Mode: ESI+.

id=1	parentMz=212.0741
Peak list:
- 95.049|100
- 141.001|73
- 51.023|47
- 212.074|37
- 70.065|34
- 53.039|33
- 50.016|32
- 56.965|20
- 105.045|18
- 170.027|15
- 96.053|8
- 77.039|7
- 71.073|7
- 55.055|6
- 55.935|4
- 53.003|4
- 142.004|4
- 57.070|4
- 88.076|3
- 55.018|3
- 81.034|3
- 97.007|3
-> Ion formula probably C10H14NO2S+. Retention 2.3 min.
Candidates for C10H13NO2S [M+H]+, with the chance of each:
- 44% 1-(benzenesulfonyl)pyrrolidine, O=S(=O)(c1ccccc1)N1CCCC1
- 56% not listed
Annotated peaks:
- 50.016 C4H2+•
- 51.023 C4H3+
- 53.039 C4H5+
- 55.055 C4H7+
- 70.065 C4H8N+
- 77.039 C6H5+
- 95.049 C6H7O+
- 141.001 C6H5O2S+ loss of C4H9N
- 170.027 C7H8NO2S+ loss of C3H6
- 212.074 C10H14NO2S+ precursor

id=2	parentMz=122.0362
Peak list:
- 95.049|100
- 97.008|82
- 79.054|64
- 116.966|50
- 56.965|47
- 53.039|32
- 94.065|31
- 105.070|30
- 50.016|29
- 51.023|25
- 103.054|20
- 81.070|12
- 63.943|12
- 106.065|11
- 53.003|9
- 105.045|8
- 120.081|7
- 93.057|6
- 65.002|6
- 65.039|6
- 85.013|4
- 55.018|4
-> Low-mass fragments fit 65.039 C5H5+, 53.039 C4H5+, 51.023 C4H3+. Retention 2.3 min.

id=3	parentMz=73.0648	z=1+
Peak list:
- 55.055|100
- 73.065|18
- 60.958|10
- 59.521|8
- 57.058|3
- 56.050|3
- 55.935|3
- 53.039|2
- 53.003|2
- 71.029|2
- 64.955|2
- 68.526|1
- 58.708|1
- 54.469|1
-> Likely formula C4H8O ([M+H]+, ion C4H9O+). Retention 2.3 min.
Candidates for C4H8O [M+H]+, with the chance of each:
- 34% Tetrahydrofuran, C1CCOC1
- 8% Butanone, CCC(C)=O
- 6% 2-methylpropanal, CC(C)C=O
- 3% Cyclobutanol, OC1CCC1
- 49% not listed
Annotated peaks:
- 55.055 C4H7+ loss of H2O
- 73.065 C4H9O+ precursor

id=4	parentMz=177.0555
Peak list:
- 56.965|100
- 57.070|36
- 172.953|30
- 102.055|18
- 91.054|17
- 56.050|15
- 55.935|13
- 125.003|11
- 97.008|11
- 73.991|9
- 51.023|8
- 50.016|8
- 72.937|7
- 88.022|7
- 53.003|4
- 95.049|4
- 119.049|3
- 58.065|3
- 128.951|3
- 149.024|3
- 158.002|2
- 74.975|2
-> Ion formula probably C10H9O3+. This spectrum alone may not be enough to confirm it. Much of the strong signal is not assigned to this ion. Retention 2.3 min.

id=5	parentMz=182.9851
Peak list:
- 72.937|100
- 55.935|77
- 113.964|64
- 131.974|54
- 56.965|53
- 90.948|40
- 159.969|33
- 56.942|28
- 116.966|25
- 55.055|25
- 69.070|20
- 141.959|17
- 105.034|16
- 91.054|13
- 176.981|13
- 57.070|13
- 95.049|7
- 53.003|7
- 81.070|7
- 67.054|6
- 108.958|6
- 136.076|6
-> Likely inorganic or metal-containing ion. Retention 2.3 min.

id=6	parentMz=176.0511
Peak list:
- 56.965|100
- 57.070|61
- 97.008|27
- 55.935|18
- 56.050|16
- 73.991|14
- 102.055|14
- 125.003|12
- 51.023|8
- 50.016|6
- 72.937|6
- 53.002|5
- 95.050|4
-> Low-mass fragments fit 57.070 C4H9+, 56.050 C3H6N+, 51.023 C4H3+. Retention 2.3 min.

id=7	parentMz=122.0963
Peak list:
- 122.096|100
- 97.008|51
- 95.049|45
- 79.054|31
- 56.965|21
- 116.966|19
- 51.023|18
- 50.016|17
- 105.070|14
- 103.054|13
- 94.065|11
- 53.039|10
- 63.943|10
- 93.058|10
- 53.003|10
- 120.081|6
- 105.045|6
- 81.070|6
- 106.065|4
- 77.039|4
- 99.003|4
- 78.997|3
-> Likely formula C8H11N ([M+H]+, ion C8H12N+). Retention 2.3 min.

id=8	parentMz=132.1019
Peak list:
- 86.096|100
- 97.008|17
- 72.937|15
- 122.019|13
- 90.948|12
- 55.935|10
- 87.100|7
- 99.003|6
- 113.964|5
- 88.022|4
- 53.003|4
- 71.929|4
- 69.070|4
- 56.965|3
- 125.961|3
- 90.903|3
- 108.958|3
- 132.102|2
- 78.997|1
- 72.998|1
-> [M+H]+ of C6H13NO2; a weak lead is Isoleucine, CCC(C)C(N)C(=O)O or something close to it. Likely class: Carboxylic acids and derivatives. Retention 2.3 min.
Candidates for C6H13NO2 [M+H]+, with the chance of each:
- 62% Isoleucine, CCC(C)C(N)C(=O)O
- 6% Leucine, CC(C)CC(N)C(=O)O
- 32% not listed
Annotated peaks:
- 86.096 C5H12N+ loss of CH2O2
- 132.102 C6H14NO2+ precursor

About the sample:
Species: Homo sapiens
Acquired on: Q Exactive
This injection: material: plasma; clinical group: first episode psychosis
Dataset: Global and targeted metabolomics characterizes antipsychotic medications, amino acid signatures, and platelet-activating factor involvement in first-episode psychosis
